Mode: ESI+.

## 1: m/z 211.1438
70.0626 / 0.034 | 70.0654 / 0.256 [C4H8N+] | 86.0965 / 0.550 [C5H12N+]
87.1004 / 0.040 | 88.0766 / 0.216 [C4H10NO+] | 98.0610 / 0.188 [C5H8NO+]
107.0866 / 0.036 | 183.1507 / 0.050 | 187.9190 / 0.075
188.9278 / 0.149 | 193.9331 / 0.205 | 195.0793 / 0.050
205.9295 / 0.059 | 211.1445 / 1.000 [precursor]
What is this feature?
Tentatively Cyclo(proline-leucine), CC(C)CC1NC(=O)C2CCCN2C1=O or a related isomer (C11H18N2O2, [M+H]+). Class: Carboxylic acids and derivatives. This scan alone may not settle the call. Confidence 0.61. Observed at 496 s.
Ranked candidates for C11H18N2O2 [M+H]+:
  Cyclo(proline-leucine), CC(C)CC1NC(=O)C2CCCN2C1=O (0.61)
  CC(C)CC1C(=O)NC2CCCN2C1=O (0.03)
  not listed (0.36)

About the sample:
Species: Mus musculus
Acquired on: Q-Exactive
Study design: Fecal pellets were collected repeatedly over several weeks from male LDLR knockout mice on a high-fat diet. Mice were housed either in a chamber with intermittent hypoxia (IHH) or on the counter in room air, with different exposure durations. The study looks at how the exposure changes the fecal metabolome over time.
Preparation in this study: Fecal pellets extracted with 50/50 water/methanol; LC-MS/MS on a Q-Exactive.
This injection: medium: high-fat diet; material: feces; extract: 50/50 water/methanol; dose: 8 weeks; cage: 2; setting: In chamber; treatment: intermittent hypoxia (IHH); genotype: LDLR knockout; latitude and longitude as deposited: 32.84 N, 117.26 W; time: collection 17
Data set: Mouse Fecal Metabolites
Keywords: Mouse, Fecal, Feces
